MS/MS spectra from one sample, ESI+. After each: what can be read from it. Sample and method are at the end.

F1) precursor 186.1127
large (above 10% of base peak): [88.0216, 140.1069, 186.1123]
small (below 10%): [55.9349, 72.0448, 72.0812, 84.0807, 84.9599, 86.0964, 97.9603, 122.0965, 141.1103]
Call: C9H16NO3+; most likely C9H15NO3 as [M+H]+. No structure assigned. Likely class: Carboxylic acids and derivatives. Retention time: 2.5 min.
Assigned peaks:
- 72.0448 C3H6NO+
- 72.0812 C4H10N+
- 84.0807 C5H10N+
- 86.0964 C5H12N+
- 122.0965 C8H12N+ (loss of CH2O2 + H2O)
- 140.1069 C8H14NO+ (loss of CH2O2)
- 186.1123 precursor

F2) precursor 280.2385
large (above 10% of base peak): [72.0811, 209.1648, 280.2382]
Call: Ion formula probably C16H30N3O+. Retention time: 2.5 min.
Assigned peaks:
- 72.0811 C4H10N+
- 209.1648 C12H21N2O+ (loss of C4H9N)
- 280.2382 precursor

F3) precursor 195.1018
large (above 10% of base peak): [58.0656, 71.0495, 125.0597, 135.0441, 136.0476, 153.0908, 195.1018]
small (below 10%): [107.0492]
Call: C11H15O3+; most likely C11H14O3 as [M+H]+. No structure assigned. Retention time: 2.6 min.
Assigned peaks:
- 71.0495 C4H7O+
- 107.0492 C7H7O+ (loss of C4H8O2)
- 125.0597 C7H9O2+ (loss of C4H6O)
- 135.0441 C8H7O2+ (loss of C3H8O)
- 153.0908 C9H13O2+ (loss of C2H2O)
- 195.1018 precursor

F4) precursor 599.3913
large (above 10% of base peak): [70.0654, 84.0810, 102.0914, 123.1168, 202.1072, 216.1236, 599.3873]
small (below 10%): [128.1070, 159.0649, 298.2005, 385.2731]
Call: Low-mass fragments fit 128.1070 C7H14NO+, 123.1168 C9H15+, 102.0914 C5H12NO+, 84.0810 C5H10N+, 70.0654 C4H8N+. Commonly read as 84.0810 (lysine or pipecolate immonium), though other structures fit. Candidate ion formulas, none certain: C31H55N2O9+ (score 0.10, explains 91%). Retention time: 2.6 min.

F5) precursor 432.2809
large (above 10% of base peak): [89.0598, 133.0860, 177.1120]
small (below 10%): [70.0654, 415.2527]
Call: [M+NH4]+ of C18H38O10, probably Nonaethylene glycol, OCCOCCOCCOCCOCCOCCOCCOCCOCCO. Likely class: Organooxygen compounds. Retention time: 2.6 min.
Assigned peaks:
- 89.0598 C4H9O2+
- 133.0860 C6H13O3+
- 177.1120 C8H17O4+
- 415.2527 C18H39O10+ (loss of NH3)
Chance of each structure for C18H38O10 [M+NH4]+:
- 0.86 Nonaethylene glycol, OCCOCCOCCOCCOCCOCCOCCOCCOCCO
- 0.14 none of these

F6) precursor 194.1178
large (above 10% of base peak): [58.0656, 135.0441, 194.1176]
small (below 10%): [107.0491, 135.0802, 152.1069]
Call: [M]+ of C11H16NO2; best candidate, uncertain: (4-carboxyphenyl)methyl-trimethylazanium, C[N+](C)(C)Cc1ccc(C(=O)O)cc1. Retention time: 2.6 min.
Assigned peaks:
- 58.0656 C3H8N+
- 107.0491 C7H7O+ (loss of C4H9NO)
- 135.0441 C8H7O2+ (loss of C3H9N)
- 135.0802 C9H11O+ (loss of C2H5NO)
- 152.1069 C9H14NO+ (loss of C2H2O)
- 194.1176 precursor
Chance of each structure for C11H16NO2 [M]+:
- 0.57 (4-carboxyphenyl)methyl-trimethylazanium, C[N+](C)(C)Cc1ccc(C(=O)O)cc1
- 0.06 (3-carboxyphenyl)methyl-trimethylazanium, C[N+](C)(C)Cc1cccc(C(=O)O)c1
- 0.37 none of these

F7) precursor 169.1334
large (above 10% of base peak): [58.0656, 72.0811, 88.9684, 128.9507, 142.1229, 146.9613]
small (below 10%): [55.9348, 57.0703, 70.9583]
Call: Ion formula probably C9H17N2O+. This ion alone may not settle the call. Much of the strong signal is not assigned to this ion. Retention time: 2.7 min.

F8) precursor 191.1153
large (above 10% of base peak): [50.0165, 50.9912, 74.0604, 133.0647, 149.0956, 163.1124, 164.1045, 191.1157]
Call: Neutral losses: HCN to 164.1045. Low-mass fragments fit 74.0604 C3H8NO+. Retention time: 2.7 min.

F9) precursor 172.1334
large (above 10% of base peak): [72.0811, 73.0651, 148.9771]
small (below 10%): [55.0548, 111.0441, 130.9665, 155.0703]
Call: Ion formula probably C9H18NO2+. Retention time: 2.7 min.
Assigned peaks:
- 55.0548 C4H7+
- 72.0811 C4H10N+
- 73.0651 C4H9O+ (loss of C5H9NO)

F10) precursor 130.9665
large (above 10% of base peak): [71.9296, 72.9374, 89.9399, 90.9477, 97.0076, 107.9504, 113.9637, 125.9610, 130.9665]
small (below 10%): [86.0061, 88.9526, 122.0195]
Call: Likely inorganic or metal-containing ion. Retention time: 2.9 min.

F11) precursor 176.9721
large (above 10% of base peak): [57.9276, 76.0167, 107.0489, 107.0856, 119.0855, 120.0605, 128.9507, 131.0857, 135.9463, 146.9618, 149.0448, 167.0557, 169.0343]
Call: Likely inorganic or metal-containing ion. This scan alone may not settle the call. Retention time: 2.9 min.

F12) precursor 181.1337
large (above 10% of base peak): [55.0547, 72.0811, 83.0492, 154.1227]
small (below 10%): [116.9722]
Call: C10H17N2O+; most likely C10H16N2O as [M+H]+. No structure assigned. Retention time: 2.9 min.
Assigned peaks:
- 55.0547 C4H7+
- 72.0811 C4H10N+
- 83.0492 C5H7O+ (loss of C5H10N2)
- 154.1227 C9H16NO+ (loss of HCN)

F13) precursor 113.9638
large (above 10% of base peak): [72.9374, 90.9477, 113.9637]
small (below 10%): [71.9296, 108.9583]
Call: Likely inorganic or metal-containing ion. Retention time: 2.9 min.

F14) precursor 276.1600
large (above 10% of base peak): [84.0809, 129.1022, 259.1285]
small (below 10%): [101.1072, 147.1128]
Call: Low-mass fragments fit 129.1022 C6H13N2O+, 101.1072 C5H13N2+, 84.0809 C5H10N+. Commonly read as 84.0809 (lysine or pipecolate immonium), though other structures fit. Candidate ion formulas, none certain: C16H22NO3+ (score 0.12, explains 46%). Retention time: 2.9 min.

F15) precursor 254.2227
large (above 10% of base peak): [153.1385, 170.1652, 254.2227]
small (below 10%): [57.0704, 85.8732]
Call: Candidate ion formulas, none certain: C14H28N3O+ (score 0.69, explains 83%). If C14H28N3O+: fragment formulas: 170.1652 C9H20N3+, 153.1385 C9H17N2+, 57.0704 C4H9+. Retention time: 3.0 min.

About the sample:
Sample origin: Mus musculus
Mass spectrometer: Q Exactive
Preparation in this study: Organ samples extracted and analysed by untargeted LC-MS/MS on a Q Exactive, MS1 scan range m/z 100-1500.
Run details: material: brain; sex: female
Project: ABX 3D Mouse Plates 22-28
Keywords: 3DMouse
Repository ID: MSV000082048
